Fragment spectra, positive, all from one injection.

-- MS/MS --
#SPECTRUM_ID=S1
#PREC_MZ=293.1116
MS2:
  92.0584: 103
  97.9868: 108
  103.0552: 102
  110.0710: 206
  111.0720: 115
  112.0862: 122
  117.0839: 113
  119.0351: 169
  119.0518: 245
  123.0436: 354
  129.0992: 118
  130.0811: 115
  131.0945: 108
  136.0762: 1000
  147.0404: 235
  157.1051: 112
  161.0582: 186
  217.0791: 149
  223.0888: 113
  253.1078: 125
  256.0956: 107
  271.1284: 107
Fragments with one fitting formula: 136.0762 C8H10NO+, 112.0862 C5H10N3+. Retention 2.3 min.

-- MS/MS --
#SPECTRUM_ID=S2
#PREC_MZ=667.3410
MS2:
  129.1030: 50 C6H13N2O+
  211.1462: 35
  213.0864: 55 C9H13N2O4+
  230.1123: 1000 C9H16N3O4+
  231.1151: 85
  263.1370: 35
  297.1552: 193
  298.1577: 37
  325.1485: 334
  326.1526: 74
  343.1967: 73
  344.1941: 33
  410.2323: 63
  438.2309: 63
Best ion formula, uncertain: C29H47N8O10+. (p = 0.54). Retention 3.1 min.

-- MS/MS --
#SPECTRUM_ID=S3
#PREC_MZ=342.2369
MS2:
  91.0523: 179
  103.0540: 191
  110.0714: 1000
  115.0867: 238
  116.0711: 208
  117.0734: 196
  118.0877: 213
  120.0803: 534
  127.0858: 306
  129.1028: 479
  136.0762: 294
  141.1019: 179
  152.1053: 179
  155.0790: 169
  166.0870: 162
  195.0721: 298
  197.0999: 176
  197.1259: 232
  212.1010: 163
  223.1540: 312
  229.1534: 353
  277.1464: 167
Fragments with one fitting formula: 136.0762 C8H10NO+, 129.1028 C6H13N2O+, 120.0803 C8H10N+, 116.0711 C5H10NO2+, 115.0867 C5H11N2O+, 103.0540 C8H7+. Retention 3.2 min.

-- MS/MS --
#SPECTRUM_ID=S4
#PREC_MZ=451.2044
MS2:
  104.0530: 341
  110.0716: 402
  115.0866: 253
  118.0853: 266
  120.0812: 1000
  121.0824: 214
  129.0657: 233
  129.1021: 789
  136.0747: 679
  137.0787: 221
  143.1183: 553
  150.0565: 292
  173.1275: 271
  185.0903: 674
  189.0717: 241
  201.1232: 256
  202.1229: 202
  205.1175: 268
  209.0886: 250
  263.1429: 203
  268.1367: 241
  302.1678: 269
Fragments with one fitting formula: 143.1183 C7H15N2O+, 129.0657 C5H9N2O2+, 120.0812 C8H10N+, 118.0853 C5H12NO2+, 115.0866 C5H11N2O+. Retention 3.2 min.

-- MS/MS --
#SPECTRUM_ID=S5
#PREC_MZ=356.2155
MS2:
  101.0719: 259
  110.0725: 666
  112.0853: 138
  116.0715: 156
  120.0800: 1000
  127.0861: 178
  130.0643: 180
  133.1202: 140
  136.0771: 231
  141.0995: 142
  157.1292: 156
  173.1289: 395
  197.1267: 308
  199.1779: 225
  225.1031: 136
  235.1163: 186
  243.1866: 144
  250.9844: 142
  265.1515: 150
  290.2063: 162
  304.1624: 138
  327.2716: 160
Mass differences fit C3H9NO2 to 265.1515. Fragments with one fitting formula: 130.0643 C9H8N+, 120.0800 C8H10N+, 116.0715 C5H10NO2+. Retention 3.6 min.

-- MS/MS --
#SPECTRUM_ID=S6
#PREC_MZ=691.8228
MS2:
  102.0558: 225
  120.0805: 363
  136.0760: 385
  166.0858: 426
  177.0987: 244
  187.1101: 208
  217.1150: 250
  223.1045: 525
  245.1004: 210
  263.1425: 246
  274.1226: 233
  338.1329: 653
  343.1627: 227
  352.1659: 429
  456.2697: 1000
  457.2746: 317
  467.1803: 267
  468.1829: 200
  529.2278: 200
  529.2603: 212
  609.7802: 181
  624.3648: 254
Fragments with one fitting formula: 136.0760 C8H10NO+, 120.0805 C8H10N+, 102.0558 C4H8NO2+. Retention 4.0 min.

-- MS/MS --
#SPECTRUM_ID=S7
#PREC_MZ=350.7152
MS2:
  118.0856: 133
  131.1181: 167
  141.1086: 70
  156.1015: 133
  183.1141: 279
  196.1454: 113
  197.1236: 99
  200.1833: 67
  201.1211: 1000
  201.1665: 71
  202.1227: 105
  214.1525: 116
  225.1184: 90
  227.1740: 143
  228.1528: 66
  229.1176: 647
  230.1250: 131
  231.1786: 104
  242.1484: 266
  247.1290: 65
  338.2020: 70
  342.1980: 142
Fragments with one fitting formula: 131.1181 C6H15N2O+, 118.0856 C5H12NO2+. Retention 4.2 min.

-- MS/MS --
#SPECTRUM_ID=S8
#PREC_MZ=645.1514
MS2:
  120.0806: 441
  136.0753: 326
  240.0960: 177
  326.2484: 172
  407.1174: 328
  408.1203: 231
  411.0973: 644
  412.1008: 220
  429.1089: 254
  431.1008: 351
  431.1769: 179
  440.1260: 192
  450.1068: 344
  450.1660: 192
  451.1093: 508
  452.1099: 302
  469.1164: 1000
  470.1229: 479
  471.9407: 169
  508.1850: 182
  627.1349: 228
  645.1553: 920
Mass differences fit C6H8O6 to 469.1164. Fragments with one fitting formula: 120.0806 C8H10N+. Retention 5.0 min.

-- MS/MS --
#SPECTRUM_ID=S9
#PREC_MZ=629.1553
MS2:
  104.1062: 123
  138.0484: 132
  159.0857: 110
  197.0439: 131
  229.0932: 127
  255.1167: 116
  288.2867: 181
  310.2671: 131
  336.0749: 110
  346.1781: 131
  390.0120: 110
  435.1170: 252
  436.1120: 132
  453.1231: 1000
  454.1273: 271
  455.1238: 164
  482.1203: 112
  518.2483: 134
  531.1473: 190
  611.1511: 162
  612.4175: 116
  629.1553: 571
Mass differences fit C6H8O6 to 453.1231. Fragments with one fitting formula: 104.1062 C5H14NO+. Retention 5.4 min.

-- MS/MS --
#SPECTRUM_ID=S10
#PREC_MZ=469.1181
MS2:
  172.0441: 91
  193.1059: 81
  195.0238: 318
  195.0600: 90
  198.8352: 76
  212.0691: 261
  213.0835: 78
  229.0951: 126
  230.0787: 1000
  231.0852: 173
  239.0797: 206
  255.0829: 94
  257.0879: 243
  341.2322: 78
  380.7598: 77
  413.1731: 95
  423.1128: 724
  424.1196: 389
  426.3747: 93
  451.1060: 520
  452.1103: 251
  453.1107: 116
Mass differences fit H2O to 451.1060, CH2O2 to 423.1128. Tentative formulas, best first: C22H21N4O6S+ (score 0.16, explains 81%). Retention 6.0 min.

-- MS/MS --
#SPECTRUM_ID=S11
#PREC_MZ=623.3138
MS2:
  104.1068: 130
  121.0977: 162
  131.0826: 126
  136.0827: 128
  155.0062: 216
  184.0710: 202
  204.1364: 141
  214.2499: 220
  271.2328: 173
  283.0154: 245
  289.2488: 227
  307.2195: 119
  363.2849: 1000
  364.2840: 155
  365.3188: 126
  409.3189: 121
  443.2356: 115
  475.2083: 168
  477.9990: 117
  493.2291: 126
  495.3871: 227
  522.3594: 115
Fragments with one fitting formula: 104.1068 C5H14NO+. Retention 6.0 min.

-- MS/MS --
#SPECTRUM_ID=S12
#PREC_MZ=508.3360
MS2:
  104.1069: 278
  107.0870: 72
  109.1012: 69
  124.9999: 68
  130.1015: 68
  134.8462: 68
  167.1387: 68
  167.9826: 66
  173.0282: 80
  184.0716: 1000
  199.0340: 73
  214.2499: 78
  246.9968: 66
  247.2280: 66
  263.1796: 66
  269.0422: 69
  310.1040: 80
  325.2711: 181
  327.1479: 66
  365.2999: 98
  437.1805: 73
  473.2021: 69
Fragments with one fitting formula: 109.1012 C8H13+, 104.1069 C5H14NO+. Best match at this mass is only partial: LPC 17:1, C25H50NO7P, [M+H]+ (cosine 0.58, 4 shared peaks). Retention 6.0 min.

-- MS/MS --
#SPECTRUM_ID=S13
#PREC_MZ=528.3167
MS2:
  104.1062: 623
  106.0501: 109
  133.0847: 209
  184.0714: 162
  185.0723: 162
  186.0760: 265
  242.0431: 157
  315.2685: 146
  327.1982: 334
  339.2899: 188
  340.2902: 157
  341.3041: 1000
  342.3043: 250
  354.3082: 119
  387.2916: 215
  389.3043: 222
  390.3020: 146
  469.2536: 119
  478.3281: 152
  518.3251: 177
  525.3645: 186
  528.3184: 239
Fragments with one fitting formula: 106.0501 C3H8NO3+, 104.1062 C5H14NO+. Retention 6.3 min.

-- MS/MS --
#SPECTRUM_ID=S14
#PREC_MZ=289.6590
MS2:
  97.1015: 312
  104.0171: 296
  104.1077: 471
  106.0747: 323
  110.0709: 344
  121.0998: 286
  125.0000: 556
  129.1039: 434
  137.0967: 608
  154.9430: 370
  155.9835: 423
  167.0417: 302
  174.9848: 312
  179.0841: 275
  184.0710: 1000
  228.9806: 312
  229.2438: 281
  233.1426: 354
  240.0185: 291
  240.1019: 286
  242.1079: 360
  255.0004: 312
No confident match or formula. Retention 6.5 min.

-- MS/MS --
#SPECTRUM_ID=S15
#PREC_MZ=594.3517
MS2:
  86.0991: 123
  104.1065: 1000 C5H14NO+
  112.0693: 116
  124.9971: 117
  148.0848: 114
  184.0738: 399
  185.9639: 119
  201.1444: 123
  228.1327: 110
  292.2343: 130
  304.1653: 121
  337.3004: 116
  358.2044: 121
  365.1335: 133 C16H25NNaO5P+•
  366.2663: 142
  393.2339: 123
  411.2847: 128
  432.2235: 116
  535.2761: 643 C27H45NaO7P+ (loss of C3H9N)
  536.2856: 334 C27H46NaO7P+•
  536.3712: 110
  546.4180: 110
Tentatively the lipid LPC 22:4 (C30H54NO7P, [M+Na]+). (p = 0.64). Retention 6.6 min.

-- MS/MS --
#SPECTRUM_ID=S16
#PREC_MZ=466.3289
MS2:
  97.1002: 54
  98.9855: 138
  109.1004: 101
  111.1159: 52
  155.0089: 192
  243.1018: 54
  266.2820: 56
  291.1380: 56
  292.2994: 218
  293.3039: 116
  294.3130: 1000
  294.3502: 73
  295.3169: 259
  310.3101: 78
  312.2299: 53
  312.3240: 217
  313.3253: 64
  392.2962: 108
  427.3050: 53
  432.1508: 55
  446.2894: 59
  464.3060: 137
Ion formula C23H49NO6P+; adduct and structure open. A better scan would help confirm this. Retention 6.6 min.

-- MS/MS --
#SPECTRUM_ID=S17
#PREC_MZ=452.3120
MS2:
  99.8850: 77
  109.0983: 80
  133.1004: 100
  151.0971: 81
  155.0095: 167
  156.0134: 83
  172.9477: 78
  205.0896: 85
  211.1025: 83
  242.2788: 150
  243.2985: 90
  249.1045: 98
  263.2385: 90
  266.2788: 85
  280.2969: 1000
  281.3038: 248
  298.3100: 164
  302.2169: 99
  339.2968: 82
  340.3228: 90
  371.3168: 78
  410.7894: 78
Best ion formula, uncertain: C22H47NO6P+. A better scan would help confirm this. Retention 6.6 min.

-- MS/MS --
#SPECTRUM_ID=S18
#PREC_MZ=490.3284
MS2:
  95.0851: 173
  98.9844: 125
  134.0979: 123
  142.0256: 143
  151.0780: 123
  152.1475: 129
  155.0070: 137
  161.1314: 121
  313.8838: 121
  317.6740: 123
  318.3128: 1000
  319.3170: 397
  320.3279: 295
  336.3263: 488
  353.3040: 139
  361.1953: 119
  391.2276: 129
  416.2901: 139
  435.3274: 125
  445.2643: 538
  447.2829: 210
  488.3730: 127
Fragments with one fitting formula: 95.0851 C7H11+. Retention 6.7 min.

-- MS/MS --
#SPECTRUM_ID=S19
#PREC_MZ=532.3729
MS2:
  104.1073: 770 C5H14NO+
  119.0844: 120 C9H11+
  133.0615: 120
  135.0014: 92
  146.9803: 129
  155.0145: 101
  164.9902: 261
  165.1256: 94 C9H18NaO+
  177.0235: 148
  184.0703: 169
  190.1703: 122 C14H22+•
  232.1030: 106
  258.1135: 98
  284.9075: 106
  307.2660: 98
  337.3155: 99
  377.3127: 94
  464.3494: 127 C24H51NO5P+ (loss of C2H5NaO)
  471.2846: 129
  473.2988: 1000 C23H47NaO6P+ (loss of C3H9N)
  474.3015: 216
  474.3720: 132 C26H53NO4P+ (loss of H3NaO2)
Tentatively the lipid LPC O-18:0 (C26H56NO6P, [M+Na]+). (p = 0.54). Retention 7.2 min.

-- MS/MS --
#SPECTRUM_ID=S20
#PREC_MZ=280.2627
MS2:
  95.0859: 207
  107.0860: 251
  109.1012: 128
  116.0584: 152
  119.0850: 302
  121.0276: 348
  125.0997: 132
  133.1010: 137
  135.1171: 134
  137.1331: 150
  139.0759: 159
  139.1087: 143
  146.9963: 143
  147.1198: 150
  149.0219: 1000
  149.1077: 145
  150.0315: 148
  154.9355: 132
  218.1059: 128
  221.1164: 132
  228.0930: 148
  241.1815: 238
Best ion formula, uncertain: C18H34NO+. Much of the strong signal is not assigned to this ion. Retention 7.3 min.

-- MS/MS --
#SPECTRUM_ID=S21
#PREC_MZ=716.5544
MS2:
  124.9986: 33
  133.0861: 151
  134.0845: 33
  177.1129: 115
  184.0723: 1000
  185.0733: 38
  283.1692: 33
  339.2893: 88 C21H39O3+
  503.3048: 32
  577.5084: 32
Tentatively the lipid PC O-32:2 (C40H79NO7P, [M]+). (p = 0.57). Retention 7.4 min.

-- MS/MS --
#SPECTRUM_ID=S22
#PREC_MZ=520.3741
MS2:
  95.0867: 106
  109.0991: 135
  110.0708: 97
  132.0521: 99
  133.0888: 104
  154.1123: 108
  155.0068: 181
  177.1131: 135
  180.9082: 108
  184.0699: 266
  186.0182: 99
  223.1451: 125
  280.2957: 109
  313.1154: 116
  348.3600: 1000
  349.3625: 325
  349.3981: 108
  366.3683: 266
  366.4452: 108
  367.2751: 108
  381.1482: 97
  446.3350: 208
Best ion formula, uncertain: C27H55NO6P+. A better scan would help confirm this. Retention 7.5 min.

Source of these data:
Source given for the study: Pseudomonas aeruginosa group
Acquired on: maXis
Study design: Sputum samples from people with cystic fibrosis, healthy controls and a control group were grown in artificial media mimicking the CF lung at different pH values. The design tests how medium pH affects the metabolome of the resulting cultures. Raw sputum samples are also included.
Material: sputum (uncultured)
Health: cystic fibrosis
Study: WinCF pH Experiments
Repository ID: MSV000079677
